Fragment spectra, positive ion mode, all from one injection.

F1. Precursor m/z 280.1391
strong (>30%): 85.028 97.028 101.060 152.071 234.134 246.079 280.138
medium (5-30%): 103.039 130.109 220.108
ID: Precursor loses CH2O2 to 234.134. Assigned ions: 101.060 C5H9O2+, 85.028 C4H5O2+. Ion formula probably C11H22NO7+. Confidence 0.90. Eluted at 0.3 min.
Ranked candidates: CC(C)C(NCC(=O)C(O)C(O)C(O)CO)C(=O)O as [M+H]+ (15%) | CC(C)=CC(=O)OC1OC(CO)C(O)C(O)C1O as [M+NH4]+ (8%) | N-(1-deoxy-fructopyranos-1-yl)-valine betaine, CC(C)C(NCC1(O)OCC(O)C(O)C1O)C(=O)O as [M+H]+ (5%) | none of these (72%)

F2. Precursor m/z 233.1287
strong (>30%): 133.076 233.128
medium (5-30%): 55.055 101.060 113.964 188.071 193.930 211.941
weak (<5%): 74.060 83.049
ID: Precursor loses C2H7N to 188.071. Ion formula probably C13H17N2O2+. This scan alone may not settle the call. Confidence 0.89. Eluted at 1.0 min.

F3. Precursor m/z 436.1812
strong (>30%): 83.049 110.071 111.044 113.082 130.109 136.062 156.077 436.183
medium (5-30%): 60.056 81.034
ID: Low-mass fragments fit 156.077 C6H10N3O2+, 136.062 C5H6N5+, 113.082 C4H9N4+, 111.044 C6H7O2+, 110.071 C5H8N3+. Eluted at 0.8 min.

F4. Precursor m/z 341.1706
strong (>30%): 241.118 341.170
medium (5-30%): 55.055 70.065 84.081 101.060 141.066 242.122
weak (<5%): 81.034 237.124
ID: Low-mass fragments fit 141.066 C6H9N2O2+, 101.060 C5H9O2+, 84.081 C5H10N+, 70.065 C4H8N+, 55.055 C4H7+. Formula candidates: C16H25N2O6+, score 0.54. If right, neutral C16H24N2O6, [M+H]+. Eluted at 1.0 min.

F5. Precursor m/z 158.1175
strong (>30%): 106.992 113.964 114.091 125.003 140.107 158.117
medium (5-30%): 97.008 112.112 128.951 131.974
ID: Precursor loses H2O to 140.107, CH2O2 to 112.112. Fragments: 140.107 C8H14NO+, 114.091 C6H12NO+. Composition C8H16NO2+; not identified further. Eluted at 1.0 min.

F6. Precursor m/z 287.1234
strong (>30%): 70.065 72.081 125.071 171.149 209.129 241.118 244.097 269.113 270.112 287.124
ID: Precursor loses H2O to 269.113, CH2O2 to 241.118, C6H10O5 to 125.071. Main product ions: 269.113 C12H17N2O5+, 241.118 C11H17N2O4+, 209.129 C11H17N2O2+, 171.149 C9H19N2O+, 72.081 C4H10N+, 70.065 C4H8N+. Ion formula probably C12H19N2O6+. Confidence 0.72. Eluted at 0.5 min.

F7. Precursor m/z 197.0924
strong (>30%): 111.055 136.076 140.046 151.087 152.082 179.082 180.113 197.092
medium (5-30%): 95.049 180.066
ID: Precursor loses NH3 to 180.066, H2O to 179.082, CH2O2 to 151.087. Peaks explained: 151.087 C8H11N2O+, 136.076 C8H10NO+, 111.055 C5H7N2O+. Ion formula probably C9H13N2O3+. Confidence 0.81. Eluted at 1.0 min.

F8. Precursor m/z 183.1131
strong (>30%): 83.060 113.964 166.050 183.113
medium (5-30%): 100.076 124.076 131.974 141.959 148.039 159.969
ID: Ion formula probably C9H15N2O2+. This spectrum alone may not be enough to confirm it. Much of the strong signal is not assigned to this ion. Eluted at 0.4 min.

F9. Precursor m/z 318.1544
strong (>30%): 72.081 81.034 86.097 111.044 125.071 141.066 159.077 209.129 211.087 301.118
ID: Ion formula probably C14H24NO7+. This scan alone may not settle the call. Confidence 0.87. Eluted at 0.8 min.

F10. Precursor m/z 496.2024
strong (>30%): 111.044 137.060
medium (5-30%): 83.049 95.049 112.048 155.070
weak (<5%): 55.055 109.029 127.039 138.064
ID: Fragments: 137.060 C8H9O2+, 111.044 C6H7O2+. Likely formula C20H30O13 ([M+NH4]+, ion C20H34NO13+). Confidence 0.78. Eluted at 0.9 min.

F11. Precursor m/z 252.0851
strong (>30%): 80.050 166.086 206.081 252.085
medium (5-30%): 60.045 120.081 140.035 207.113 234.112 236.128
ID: Ion formula probably C10H15NNaO5+. This ion alone may not settle the call. Confidence 0.72. Eluted at 0.9 min.

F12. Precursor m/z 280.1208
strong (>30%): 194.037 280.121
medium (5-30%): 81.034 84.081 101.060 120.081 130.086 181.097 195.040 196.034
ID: Assigned ions: 194.037 C10H9ClNO+, 120.081 C8H10N+. Ion formula probably C14H19ClN3O+. Confidence 0.58. Eluted at 0.5 min.

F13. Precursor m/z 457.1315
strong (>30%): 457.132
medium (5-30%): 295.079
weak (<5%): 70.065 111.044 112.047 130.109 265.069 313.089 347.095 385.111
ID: Precursor loses C6H10O5 to 295.079. Low-mass fragments fit 111.044 C6H7O2+, 70.065 C4H8N+. Eluted at 0.6 min.

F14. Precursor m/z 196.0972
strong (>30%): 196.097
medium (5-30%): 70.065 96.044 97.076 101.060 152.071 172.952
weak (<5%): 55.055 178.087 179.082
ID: Precursor loses H2O to 178.087. Main product ions: 152.071 C8H10NO2+, 101.060 C5H9O2+, 96.044 C5H6NO+, 70.065 C4H8N+. Likely formula C10H13NO3 ([M+H]+, ion C10H14NO3+). Confidence 0.83. Eluted at 0.8 min.

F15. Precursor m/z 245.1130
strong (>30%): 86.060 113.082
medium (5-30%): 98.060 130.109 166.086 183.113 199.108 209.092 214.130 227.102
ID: Precursor loses H2O to 227.102. Assigned ions: 227.102 C10H15N2O4+, 209.092 C10H13N2O3+, 183.113 C9H15N2O2+, 166.086 C9H12NO2+, 98.060 C5H8NO+, 86.060 C4H8NO+. Composition C10H17N2O5+; not identified further. Eluted at 0.8 min.

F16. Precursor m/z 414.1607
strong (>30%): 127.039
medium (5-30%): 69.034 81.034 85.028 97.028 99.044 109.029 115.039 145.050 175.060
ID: Main product ions: 127.039 C6H7O3+, 109.029 C6H5O2+, 97.028 C5H5O2+, 85.028 C4H5O2+. Likely formula C15H24O12 ([M+NH4]+, ion C15H28NO12+). Confidence 0.79. Eluted at 0.3 min.

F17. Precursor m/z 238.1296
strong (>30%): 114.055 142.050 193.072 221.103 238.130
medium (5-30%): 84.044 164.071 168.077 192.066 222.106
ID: Precursor loses NH3 to 221.103, C2H7N to 193.072. Low-mass fragments fit 168.077 C7H10N3O2+. Eluted at 1.1 min.

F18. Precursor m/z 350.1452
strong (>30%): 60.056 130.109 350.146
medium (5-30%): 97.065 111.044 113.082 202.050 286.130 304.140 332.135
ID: Precursor loses H2O to 332.135, CH2O2 to 304.140, CH2O2 + H2O to 286.130. Low-mass fragments fit 113.082 C4H9N4+, 111.044 C6H7O2+, 97.065 C6H9O+. Formula candidates: C15H20N5O5+, score 0.38. Eluted at 1.1 min.

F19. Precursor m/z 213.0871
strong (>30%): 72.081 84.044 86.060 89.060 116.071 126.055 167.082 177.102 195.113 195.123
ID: Precursor loses CH2O2 to 167.082, C5H7NO3 to 84.044. Peaks explained: 167.082 C8H11N2O2+, 116.071 C5H10NO2+, 89.060 C4H9O2+, 86.060 C4H8NO+, 84.044 C4H6NO+, 72.081 C4H10N+. Composition C9H13N2O4+; not identified further. Confidence 0.97. Eluted at 0.6 min.

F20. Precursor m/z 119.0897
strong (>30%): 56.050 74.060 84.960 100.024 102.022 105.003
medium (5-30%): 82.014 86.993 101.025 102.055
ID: Composition C5H12NO2+; not identified further. What was isolated is the M+1 isotope of that ion. Eluted at 0.2 min.

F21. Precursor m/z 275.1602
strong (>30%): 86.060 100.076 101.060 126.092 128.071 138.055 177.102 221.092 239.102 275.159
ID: Composition C12H23N2O5+; not identified further. This scan alone may not settle the call. Confidence 0.94. Eluted at 0.5 min.

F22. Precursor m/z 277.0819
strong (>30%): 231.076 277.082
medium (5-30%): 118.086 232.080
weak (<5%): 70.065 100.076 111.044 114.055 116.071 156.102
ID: Precursor loses CH2O2 to 231.076. Formula candidates: C13H13N2O5+, score 0.89. If right, neutral C13H12N2O5, [M+H]+. Eluted at 0.8 min.

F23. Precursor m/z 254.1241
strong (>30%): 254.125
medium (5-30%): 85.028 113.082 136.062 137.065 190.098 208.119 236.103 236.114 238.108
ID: Precursor loses H2O to 236.114, CH2O2 to 208.119. Low-mass fragments fit 113.082 C4H9N4+. Formula candidates: C10H16N5O3+, score 0.61. If right, neutral C10H15N5O3, [M+H]+. Eluted at 0.3 min.

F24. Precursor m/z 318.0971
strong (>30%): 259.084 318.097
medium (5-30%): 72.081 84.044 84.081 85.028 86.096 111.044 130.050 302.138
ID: Low-mass fragments fit 130.050 C5H8NO3+, 86.096 C5H12N+, 85.028 C4H5O2+, 84.081 C5H10N+, 72.081 C4H10N+. Eluted at 0.4 min.

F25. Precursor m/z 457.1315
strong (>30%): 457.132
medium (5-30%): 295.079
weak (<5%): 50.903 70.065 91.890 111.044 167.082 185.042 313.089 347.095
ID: Precursor loses C6H10O5 to 295.079. Low-mass fragments fit 167.082 C8H11N2O2+, 111.044 C6H7O2+, 70.065 C4H8N+. Formula candidates: C16H21N6O10+, score 0.28. Eluted at 1.0 min.

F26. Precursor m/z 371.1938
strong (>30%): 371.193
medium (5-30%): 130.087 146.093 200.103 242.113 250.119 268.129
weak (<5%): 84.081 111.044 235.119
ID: Ion formula probably C16H27N4O6+. This scan alone may not settle the call. Confidence 0.53. Eluted at 0.8 min.

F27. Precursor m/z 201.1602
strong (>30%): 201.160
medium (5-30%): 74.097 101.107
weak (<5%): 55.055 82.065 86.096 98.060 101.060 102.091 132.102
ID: Fragments: 132.102 C6H14NO2+, 102.091 C5H12NO+, 101.107 C5H13N2+, 101.060 C5H9O2+, 86.096 C5H12N+, 74.097 C4H12N+. Ion formula probably C10H21N2O2+. Confidence 0.83. Eluted at 0.6 min.

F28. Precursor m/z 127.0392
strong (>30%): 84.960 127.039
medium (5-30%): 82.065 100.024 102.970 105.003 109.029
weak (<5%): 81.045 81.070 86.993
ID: Precursor loses H2O to 109.029. Ion formula probably C6H7O3+. May be an in-source fragment. Eluted at 0.8 min.

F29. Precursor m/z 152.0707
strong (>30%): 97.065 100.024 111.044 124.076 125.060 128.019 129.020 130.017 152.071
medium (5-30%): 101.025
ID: Precursor loses HCN to 125.060, CO to 124.076. Fragments: 125.060 C7H9O2+, 124.076 C7H10NO+, 97.065 C6H9O+. Composition C8H10NO2+; not identified further. Eluted at 0.9 min.

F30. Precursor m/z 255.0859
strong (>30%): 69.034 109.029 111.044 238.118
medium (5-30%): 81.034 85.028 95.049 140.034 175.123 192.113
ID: Precursor loses C6H10O4 to 109.029. Assigned ions: 111.044 C6H7O2+, 109.029 C6H5O2+, 81.034 C5H5O+, 69.034 C4H5O+. Ion formula probably C12H15O6+. Confidence 0.63. Eluted at 0.8 min.

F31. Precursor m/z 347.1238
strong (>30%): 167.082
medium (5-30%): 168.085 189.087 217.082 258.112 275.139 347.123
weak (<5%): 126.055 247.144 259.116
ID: Fragment formulas: 275.139 C15H19N2O3+, 258.112 C15H16NO3+, 217.082 C8H13N2O5+, 189.087 C7H13N2O4+, 167.082 C8H11N2O2+, 126.055 C6H8NO2+. Likely formula C17H18N2O6 ([M+H]+, ion C17H19N2O6+). Confidence 0.75. Eluted at 0.9 min.

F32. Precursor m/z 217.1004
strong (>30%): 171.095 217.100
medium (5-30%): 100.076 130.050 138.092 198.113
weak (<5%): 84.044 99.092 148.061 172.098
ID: Precursor loses CH2O2 to 171.095. Low-mass fragments fit 138.092 C8H12NO+, 100.076 C5H10NO+, 99.092 C5H11N2+, 84.044 C4H6NO+. Formula candidates: C9H17N2O2S+, score 0.42. Eluted at 0.7 min.

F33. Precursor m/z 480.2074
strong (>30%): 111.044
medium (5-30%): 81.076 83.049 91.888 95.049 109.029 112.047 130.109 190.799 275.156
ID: Main product ions: 111.044 C6H7O2+, 109.029 C6H5O2+, 83.049 C5H7O+. Ion formula probably C20H34NO12+. Confidence 0.79. Eluted at 1.0 min.
Ranked candidates for C20H30O12 [M+NH4]+: Forsythoside E, CC1OC(OCC2OC(OCCc3ccc(O)c(O)c3)C(O)C(O)C2O)C(O)C(O)C1O (14%) | CC1OC(OCC2OC(Oc3cc(CCO)ccc3O)C(O)C(O)C2O)C(O)C(O)C1O (5%) | Verbasoside, CC1OC(OC2C(O)C(CO)OC(OCCc3ccc(O)c(O)c3)C2O)C(O)C(O)C1O (4%) | CC1OC(OC2C(OCCc3ccc(O)c(O)c3)OC(CO)C(O)C2O)C(O)C(O)C1O (3%) | none of these (74%)

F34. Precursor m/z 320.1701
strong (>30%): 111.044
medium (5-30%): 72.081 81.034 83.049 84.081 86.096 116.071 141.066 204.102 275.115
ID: Ion formula probably C14H26NO7+. Confidence 0.59. Eluted at 0.7 min.

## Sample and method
Organism or sample type: Homo sapiens
Mass spectrometer: Q Exactive
Method: positive mode, Q Exactive
Clinical group: schizophrenia
Material: stool
Study: Schizophrenia and aging study
Repository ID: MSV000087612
